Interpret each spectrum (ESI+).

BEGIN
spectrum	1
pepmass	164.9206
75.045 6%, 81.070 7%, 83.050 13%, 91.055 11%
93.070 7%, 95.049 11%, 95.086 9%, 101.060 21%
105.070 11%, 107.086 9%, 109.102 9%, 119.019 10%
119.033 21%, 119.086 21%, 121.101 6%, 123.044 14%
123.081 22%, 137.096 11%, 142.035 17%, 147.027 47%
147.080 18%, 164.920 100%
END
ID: Unassigned. Eluted at 0.9 min.

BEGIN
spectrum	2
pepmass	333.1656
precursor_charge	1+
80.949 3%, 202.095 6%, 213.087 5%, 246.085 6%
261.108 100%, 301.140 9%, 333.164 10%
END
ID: Tentative composition C14H25N2O7+. This ion alone may not settle the call. Confidence 0.64. Eluted at 1.0 min.
Peaks: m/z 213.087 C9H13N2O4+ | m/z 261.108 C10H17N2O6+ | m/z 301.140 C13H21N2O6+ | m/z 333.164 precursor

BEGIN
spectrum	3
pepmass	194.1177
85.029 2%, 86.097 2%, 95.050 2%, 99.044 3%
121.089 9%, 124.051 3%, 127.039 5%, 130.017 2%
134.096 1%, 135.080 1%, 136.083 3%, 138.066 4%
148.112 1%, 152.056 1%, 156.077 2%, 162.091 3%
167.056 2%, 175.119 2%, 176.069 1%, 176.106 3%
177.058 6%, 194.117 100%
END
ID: Losses from the precursor: CH4O to 162.091, CH2O2 to 148.112. By mass alone: 148.112 C10H14N+, 138.066 C6H8N3O+, 124.051 C5H6N3O+, 99.044 C5H7O2+, 95.050 C6H7O+, 86.097 C5H12N+, 85.029 C4H5O2+. Eluted at 1.0 min.

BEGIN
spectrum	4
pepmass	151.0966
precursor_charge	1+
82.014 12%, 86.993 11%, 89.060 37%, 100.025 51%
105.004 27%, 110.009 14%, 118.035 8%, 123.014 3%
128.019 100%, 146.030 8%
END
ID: Ion formula C6H15O4+; adduct and structure open. Much of the strong signal is not assigned to this ion. Eluted at 1.0 min.

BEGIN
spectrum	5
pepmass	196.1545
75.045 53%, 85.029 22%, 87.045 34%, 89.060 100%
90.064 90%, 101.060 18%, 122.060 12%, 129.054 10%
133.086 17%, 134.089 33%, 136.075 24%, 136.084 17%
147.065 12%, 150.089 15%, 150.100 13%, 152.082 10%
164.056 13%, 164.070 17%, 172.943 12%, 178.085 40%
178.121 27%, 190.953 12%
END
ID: Tentative composition C8H22NO4+. Eluted at 1.0 min.

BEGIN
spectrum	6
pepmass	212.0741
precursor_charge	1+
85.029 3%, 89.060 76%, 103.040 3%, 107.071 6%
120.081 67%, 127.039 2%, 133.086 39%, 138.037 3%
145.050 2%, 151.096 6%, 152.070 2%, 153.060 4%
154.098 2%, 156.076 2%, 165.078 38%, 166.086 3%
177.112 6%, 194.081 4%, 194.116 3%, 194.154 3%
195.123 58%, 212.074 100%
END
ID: By mass alone: 120.081 C8H10N+. Eluted at 1.1 min.

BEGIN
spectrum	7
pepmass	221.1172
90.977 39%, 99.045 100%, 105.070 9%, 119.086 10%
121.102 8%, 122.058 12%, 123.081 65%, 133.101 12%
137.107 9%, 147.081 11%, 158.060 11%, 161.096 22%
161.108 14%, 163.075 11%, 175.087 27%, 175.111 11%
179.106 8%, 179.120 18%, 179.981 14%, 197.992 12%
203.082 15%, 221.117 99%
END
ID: Likely formula C13H16O3 ([M+H]+, ion C13H17O3+). Confidence 0.81. Eluted at 1.1 min.
Peaks: m/z 99.045 C5H7O2+ | m/z 105.070 C8H9+ | m/z 119.086 C9H11+ | m/z 147.081 C10H11O+ | m/z 161.096 C11H13O+ | m/z 163.075 C10H11O2+ | m/z 179.106 C11H15O2+ | m/z 221.117 precursor

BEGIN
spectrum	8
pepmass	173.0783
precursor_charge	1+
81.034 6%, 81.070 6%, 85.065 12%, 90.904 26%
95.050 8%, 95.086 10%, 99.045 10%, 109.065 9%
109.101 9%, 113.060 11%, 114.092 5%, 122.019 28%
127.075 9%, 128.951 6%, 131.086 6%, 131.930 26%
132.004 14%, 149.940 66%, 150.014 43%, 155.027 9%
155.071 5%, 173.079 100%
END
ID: Tentative composition C6H14NaO4+. This scan alone may not settle the call. Much of the strong signal is not assigned to this ion. Eluted at 1.2 min.

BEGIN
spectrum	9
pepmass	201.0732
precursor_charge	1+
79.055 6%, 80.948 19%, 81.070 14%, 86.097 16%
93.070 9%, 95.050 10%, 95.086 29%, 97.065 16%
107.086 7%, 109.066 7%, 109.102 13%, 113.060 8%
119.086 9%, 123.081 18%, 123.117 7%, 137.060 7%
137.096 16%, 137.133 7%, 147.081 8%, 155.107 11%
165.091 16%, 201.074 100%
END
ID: No annotation. Eluted at 1.2 min.

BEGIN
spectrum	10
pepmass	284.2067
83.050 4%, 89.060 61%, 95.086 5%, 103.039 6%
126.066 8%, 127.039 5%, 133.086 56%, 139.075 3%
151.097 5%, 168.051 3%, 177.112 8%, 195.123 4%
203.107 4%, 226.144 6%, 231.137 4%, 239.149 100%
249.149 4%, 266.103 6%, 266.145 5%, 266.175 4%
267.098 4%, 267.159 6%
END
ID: Likely formula C12H26O6 ([M+NH4]+, ion C12H30NO6+). Class: Organooxygen compounds. Confidence 0.88. Eluted at 1.3 min.
Ranked candidates for C12H26O6 [M+NH4]+: 3,6,9,12,15-Pentaoxaheptadecan-1-ol, CCOCCOCCOCCOCCOCCO, p=0.41 | none of these, p=0.59
Peaks: m/z 89.060 C4H9O2+ | m/z 95.086 C7H11+ | m/z 103.039 C4H7O3+ | m/z 127.039 C6H7O3+ | m/z 151.097 C6H15O4+ | m/z 195.123 C8H19O5+ | m/z 239.149 C10H23O6+

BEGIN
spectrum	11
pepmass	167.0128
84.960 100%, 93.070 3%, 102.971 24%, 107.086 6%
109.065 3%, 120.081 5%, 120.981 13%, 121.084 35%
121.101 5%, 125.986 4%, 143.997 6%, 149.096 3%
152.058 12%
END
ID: Likely inorganic or metal-containing ion. This scan alone may not settle the call. Confidence 0.78. Eluted at 1.3 min.

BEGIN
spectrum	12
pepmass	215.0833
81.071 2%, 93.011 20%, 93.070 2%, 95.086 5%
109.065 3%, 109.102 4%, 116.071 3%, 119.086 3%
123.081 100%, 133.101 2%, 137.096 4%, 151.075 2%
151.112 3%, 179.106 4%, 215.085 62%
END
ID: By mass alone: 95.086 C7H11+. Ranked ion formulas (unconfirmed): C11H16ClO2+ (score 0.41, explains 79%). Eluted at 1.4 min.

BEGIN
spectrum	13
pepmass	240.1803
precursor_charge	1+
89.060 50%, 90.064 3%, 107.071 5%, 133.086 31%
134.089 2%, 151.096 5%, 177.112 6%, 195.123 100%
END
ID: [M+NH4]+ of C10H22O5, probably 3,6,9,12-Tetraoxatetradecan-1-ol, CCOCCOCCOCCOCCO. Class: Organooxygen compounds. Confidence 0.73. Eluted at 1.5 min.
Ranked candidates for C10H22O5 [M+NH4]+: 3,6,9,12-Tetraoxatetradecan-1-ol, CCOCCOCCOCCOCCO, p=0.73 | none of these, p=0.27
Peaks: m/z 89.060 C4H9O2+ | m/z 107.071 C4H11O3+ from *OCCOCCO | m/z 151.096 C6H15O4+ from *OCCOCCOCCO | m/z 177.112 C8H17O4+ | m/z 195.123 C8H19O5+

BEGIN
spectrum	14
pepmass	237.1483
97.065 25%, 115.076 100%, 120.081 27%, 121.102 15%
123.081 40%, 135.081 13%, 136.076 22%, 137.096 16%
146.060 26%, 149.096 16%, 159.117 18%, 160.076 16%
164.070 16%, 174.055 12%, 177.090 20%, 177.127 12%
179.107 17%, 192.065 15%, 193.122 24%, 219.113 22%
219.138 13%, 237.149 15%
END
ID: Losses from the precursor: H2O to 219.138, C2H4O2 to 177.127. Ranked ion formulas (unconfirmed): C14H21O3+ (score 0.89, explains 52%). Under C14H21O3+: fragments: 219.138 C14H19O2+, 179.107 C11H15O2+, 177.127 C12H17O+, 159.117 C12H15+, 149.096 C10H13O+, 115.076 C6H11O2+, 97.065 C6H9O+. Eluted at 1.5 min.

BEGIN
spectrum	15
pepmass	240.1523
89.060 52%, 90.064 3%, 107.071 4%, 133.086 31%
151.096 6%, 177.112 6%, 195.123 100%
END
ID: [M+H]+ of C10H22O6, probably pentaethylene glycol, OCCOCCOCCOCCOCCO. Class: Organooxygen compounds. What was isolated is the M+1 isotope of that ion. Confidence 0.83. Eluted at 1.6 min.

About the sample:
Source given for the study: environmental samples
Instrument: Q Exactive
Extract: PPL solid-phase extraction
Material: seawater dissolved organic matter
Project: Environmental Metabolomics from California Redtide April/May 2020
